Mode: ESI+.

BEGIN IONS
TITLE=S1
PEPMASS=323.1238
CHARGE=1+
124.0753 124 C7H10NO+
136.0754 142 C8H10NO+
138.0909 124 C8H12NO+
152.0702 97 C8H10NO2+
159.0800 98 C11H11O+
218.1171 97 C13H16NO2+
235.1436 154 C13H19N2O2+
247.1074 144 C13H15N2O3+
261.1235 180 C14H17N2O3+
262.1069 155 C14H16NO4+
263.1386 133
265.1181 171 C13H17N2O4+
279.1338 449 C14H19N2O4+
280.1173 131 C14H18NO5+
281.1496 104
289.1185 165
290.1017 152
293.1127 179 C14H17N2O5+
307.0940 122
307.1284 999
307.1640 98
308.1125 317
END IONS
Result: C15H19N2O6+; most likely C15H18N2O6 as [M+H]+. No structure assigned. A better scan would help confirm this. tR 2.5 min.

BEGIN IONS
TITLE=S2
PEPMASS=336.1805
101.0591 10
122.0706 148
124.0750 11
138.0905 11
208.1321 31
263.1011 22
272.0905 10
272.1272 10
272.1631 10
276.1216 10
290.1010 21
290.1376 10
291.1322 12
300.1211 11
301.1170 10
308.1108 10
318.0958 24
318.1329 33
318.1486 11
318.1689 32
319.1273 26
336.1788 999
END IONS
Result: Tentative composition C18H26NO5+. A better scan would help confirm this. tR 2.4 min.

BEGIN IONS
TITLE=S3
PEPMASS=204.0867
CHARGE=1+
61.0282 51 C2H5O2+
70.0649 169 C4H8N+
83.0488 50 C5H7O+
84.0441 469 C4H6NO+
88.0754 80 C4H10NO+
96.0441 241 C5H6NO+
97.0282 74 C5H5O2+
97.0645 50 C6H9O+
98.0598 168 C5H8NO+
109.0282 57 C6H5O2+
111.0677 79
126.0548 530 C6H8NO2+
126.0911 388 C7H12NO+
129.0908 71 C7H13O2+
138.0548 999 C7H8NO2+
144.0654 347 C6H10NO3+
154.0861 214
158.1174 65
168.0654 90 C8H10NO3+
186.0548 53
186.0757 53 C8H12NO4+
204.0862 74 C8H14NO5+ precursor
END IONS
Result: [M+H-H2O]+ of C8H15NO6; probably N-acetylglucosamine, CC(=O)NC1C(O)OC(CO)C(O)C1O or a near isomer. tR 2.4 min.
Ranked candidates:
  N-acetylglucosamine, CC(=O)NC1C(O)OC(CO)C(O)C1O as [M+H-H2O]+: 0.27
  N-Acetyl-D-Mannosamine, CC(=O)NC(C=O)C(O)C(O)C(O)CO as [M+H-H2O]+: 0.12
  CC(=O)NC1C2OCC(O2)C(O)C1O as [M+H]+: 0.10
  CC(=O)NC1C(O)C(O)OC(CO)C1O as [M+H-H2O]+: 0.04
  not listed: 0.47

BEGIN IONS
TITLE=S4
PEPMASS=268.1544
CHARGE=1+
136.0755 18 C8H10NO+
150.0912 18 C9H12NO+
154.0861 19 C8H12NO2+
162.0912 35 C10H12NO+
166.0861 20 C9H12NO2+
176.1068 23 C11H14NO+
180.1017 20 C10H14NO2+
190.0860 49 C11H12NO2+
190.1588 42 C13H20N+
194.0810 20 C10H12NO3+
204.1018 57 C12H14NO2+
208.0966 28 C11H14NO3+
208.1331 42 C12H18NO2+
222.1123 67 C12H16NO3+
222.1487 54 C13H20NO2+
232.0967 37
236.0917 28
250.0707 25
250.1072 174
250.1438 65 C14H20NO3+
250.1800 51
268.1542 999 C14H22NO4+ precursor
END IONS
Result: Tentative composition C14H22NO4+. tR 2.5 min.

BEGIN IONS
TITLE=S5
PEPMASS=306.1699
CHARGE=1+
136.0754 20 C8H10NO+
174.0912 13 C11H12NO+
189.0912 11 C12H13O2+
201.0908 11 C13H13O2+
206.1174 12 C12H16NO2+
216.1013 14 C13H14NO2+
218.1172 12 C13H16NO2+
232.0963 12 C13H14NO3+
244.0965 13 C14H14NO3+
246.1120 14 C14H16NO3+
246.1486 13 C15H20NO2+
260.0926 18
260.1281 27 C15H18NO3+
260.1639 12 C16H22NO2+
261.1234 15
262.1428 12 C15H20NO3+
288.0858 22
288.1229 32
288.1595 26 C17H22NO3+
288.1959 11
289.1183 23
306.1699 999 C17H24NO4+ precursor
END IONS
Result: C17H24NO4+; most likely C17H23NO4 as [M+H]+. No structure assigned. tR 2.4 min.

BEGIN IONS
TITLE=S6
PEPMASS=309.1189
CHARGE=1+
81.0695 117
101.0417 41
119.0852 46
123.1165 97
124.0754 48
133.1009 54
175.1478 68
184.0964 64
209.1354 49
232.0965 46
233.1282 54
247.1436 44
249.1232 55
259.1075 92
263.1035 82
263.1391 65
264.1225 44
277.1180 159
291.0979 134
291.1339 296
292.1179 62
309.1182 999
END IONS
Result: By mass alone: 133.1009 C10H13+, 124.0754 C7H10NO+, 123.1165 C9H15+, 119.0852 C9H11+, 81.0695 C6H9+. tR 2.4 min.

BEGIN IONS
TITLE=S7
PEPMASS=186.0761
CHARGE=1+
56.0494 68 C3H6N+
69.0333 69 C4H5O+
70.0649 72 C4H8N+
79.0540 135 C6H7+
81.0332 79 C5H5O+
81.0696 172 C6H9+
84.0441 162 C4H6NO+
95.0853 268 C7H11+
96.0441 288 C5H6NO+
97.0282 103 C5H5O2+
98.0598 244 C5H8NO+
105.0697 276
109.0282 99 C6H5O2+
123.0802 999
126.0548 444 C6H8NO2+
127.0388 74 C6H7O3+
138.0548 940 C7H8NO2+
144.0653 522 C6H10NO3+
151.0752 628
168.0654 125 C8H10NO3+
168.1017 188
186.0759 217 C8H12NO4+ precursor
END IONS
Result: C8H12NO4+; most likely C8H15NO6 as [M+H-2H2O]+. No structure assigned. tR 2.6 min.

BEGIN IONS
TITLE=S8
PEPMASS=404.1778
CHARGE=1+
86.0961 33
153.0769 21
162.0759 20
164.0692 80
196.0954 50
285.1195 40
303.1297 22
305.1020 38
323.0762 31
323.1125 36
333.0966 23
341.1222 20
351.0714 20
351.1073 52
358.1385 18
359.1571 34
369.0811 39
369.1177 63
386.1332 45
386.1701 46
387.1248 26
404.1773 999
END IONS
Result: By mass alone: 162.0759 C6H12NO4+, 153.0769 C6H9N4O+, 86.0961 C5H12N+. Often a marker: 86.0961 (leucine or isoleucine immonium); isomers are possible. tR 2.6 min.

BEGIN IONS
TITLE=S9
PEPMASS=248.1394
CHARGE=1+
69.0696 28
132.0442 29
132.0805 49 C9H10N+
159.0915 140 C10H11N2+
160.0755 915 C10H10NO+
174.0910 44 C11H12NO+
175.0626 131 C10H9NO2+•
176.0703 58 C10H10NO2+
177.1020 333 C10H13N2O+
186.0910 34
188.0704 29
201.1021 54 C12H13N2O+
202.0860 280 C12H12NO2+
202.1223 32
219.1126 82 C12H15N2O2+
220.0966 31
230.0809 999
230.1170 59
230.1286 55 C13H16N3O+
230.1538 35
231.1125 30
248.1398 247 C13H18N3O2+ precursor
END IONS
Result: The ion is C13H18N3O2+. tR 2.4 min.

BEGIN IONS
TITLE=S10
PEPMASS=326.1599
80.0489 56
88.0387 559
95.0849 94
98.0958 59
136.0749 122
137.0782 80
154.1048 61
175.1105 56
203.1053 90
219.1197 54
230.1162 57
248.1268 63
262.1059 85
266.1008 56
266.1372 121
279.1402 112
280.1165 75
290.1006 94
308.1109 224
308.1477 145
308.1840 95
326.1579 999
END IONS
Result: C16H24NO6+; most likely C16H23NO6 as [M+H]+. No structure assigned. tR 2.6 min.

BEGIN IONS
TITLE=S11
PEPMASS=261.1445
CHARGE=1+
69.0696 46 C5H9+
70.0730 29
83.0489 36
84.0441 527 C4H6NO+
85.0475 246
86.0961 999 C5H12N+
87.0995 759
102.0546 28
111.0438 28
128.0704 23
130.0497 147 C5H8NO3+
131.0531 116
132.1017 410 C6H14NO2+
133.1051 442
149.1071 39
171.1207 64
198.1123 46 C10H16NO3+
199.1157 281
216.1020 24
244.0962 21
244.1337 52
245.1212 197
END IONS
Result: [M+H]+ of C11H20N2O5; probably gamma-Glutamylleucine, CC(C)CC(NC(=O)CCC(N)C(=O)O)C(=O)O or a near isomer. Likely class: Carboxylic acids and derivatives. tR 2.4 min.
Ranked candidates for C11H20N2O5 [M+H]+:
  gamma-Glutamylleucine, CC(C)CC(NC(=O)CCC(N)C(=O)O)C(=O)O: 0.31
  Glu-Leu, CC(C)CC(NC(=O)C(N)CCC(=O)O)C(=O)O: 0.04
  gamma-Glu-Ile, CCC(C)C(NC(=O)CCC(N)C(=O)O)C(=O)O: 0.04
  not listed: 0.61

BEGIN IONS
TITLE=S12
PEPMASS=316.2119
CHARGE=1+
58.0650 17
70.0649 20
81.0696 30
83.0853 16
84.0805 46 C5H10N+
85.0645 82 C5H9O+
99.0438 50 C5H7O2+
101.0594 13
102.0912 50 C5H12NO+
115.0387 72 C5H7O3+
123.1166 48 C9H15+
126.0548 20
128.1068 14
144.0653 22
159.0650 216 C7H11O4+
176.0915 237 C7H14NO4+
184.1694 15
216.1229 874 C10H18NO4+
242.1385 30
256.1539 12
260.1488 19
316.2118 999 C16H30NO5+ precursor
END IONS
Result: [M+H]+ of C16H29NO5; best candidate, uncertain: COC(=O)CCC(=O)OCCN1C(C)(C)CC(O)CC1(C)C. tR 2.5 min.
Ranked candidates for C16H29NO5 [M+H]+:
  COC(=O)CCC(=O)OCCN1C(C)(C)CC(O)CC1(C)C: 0.65
  C=C(CC(=O)OC)OOCCN1C(C)(C)CC(O)CC1(C)C: 0.06
  COC(=O)CCC(=O)OCCN1C(C)(C)CCC(O)C1(C)C: 0.03
  not listed: 0.26

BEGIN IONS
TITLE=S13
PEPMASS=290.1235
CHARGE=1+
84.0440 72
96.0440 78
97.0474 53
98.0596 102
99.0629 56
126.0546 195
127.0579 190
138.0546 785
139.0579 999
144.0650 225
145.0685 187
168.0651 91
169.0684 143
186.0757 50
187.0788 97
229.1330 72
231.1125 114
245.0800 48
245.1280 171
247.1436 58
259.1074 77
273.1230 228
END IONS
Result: Tentative composition C12H20NO7+. tR 2.6 min.

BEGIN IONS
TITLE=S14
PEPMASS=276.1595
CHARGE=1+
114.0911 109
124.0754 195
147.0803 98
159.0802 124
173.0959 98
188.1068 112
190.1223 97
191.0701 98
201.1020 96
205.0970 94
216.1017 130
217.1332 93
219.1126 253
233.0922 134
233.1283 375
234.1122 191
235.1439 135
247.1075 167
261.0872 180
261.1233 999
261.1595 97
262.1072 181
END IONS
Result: The ion is C16H22NO3+. A better scan would help confirm this. Some main peaks are unassigned, so the spectrum may be mixed. tR 2.6 min.

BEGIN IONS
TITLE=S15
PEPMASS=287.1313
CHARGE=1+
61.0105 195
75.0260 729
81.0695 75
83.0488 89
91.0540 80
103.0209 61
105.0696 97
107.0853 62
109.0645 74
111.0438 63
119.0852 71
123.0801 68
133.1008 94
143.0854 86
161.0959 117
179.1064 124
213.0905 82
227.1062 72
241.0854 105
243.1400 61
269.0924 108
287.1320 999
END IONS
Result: Candidate ion formulas, none certain: C14H23O4S+ (score 0.61, explains 81%). If C14H23O4S+: main product ions: 243.1400 C13H23O2S+, 179.1064 C11H15O2+, 161.0959 C11H13O+, 143.0854 C11H11+, 133.1008 C10H13+, 123.0801 C8H11O+, 119.0852 C9H11+, 111.0438 C6H7O2+, 109.0645 C7H9O+, 107.0853 C8H11+, 105.0696 C8H9+, 103.0209 C4H7OS+, 91.0540 C7H7+, 83.0488 C5H7O+, 81.0695 C6H9+, 75.0260 C3H7S+, 61.0105 C2H5S+. tR 2.4 min.

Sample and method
MS platform: Orbitrap Fusion Lumos
Run details: method: positive mode, MS2, Orbitrap Fusion Lumos; material: algal extract mixed with marine dissolved organic matter
Dataset: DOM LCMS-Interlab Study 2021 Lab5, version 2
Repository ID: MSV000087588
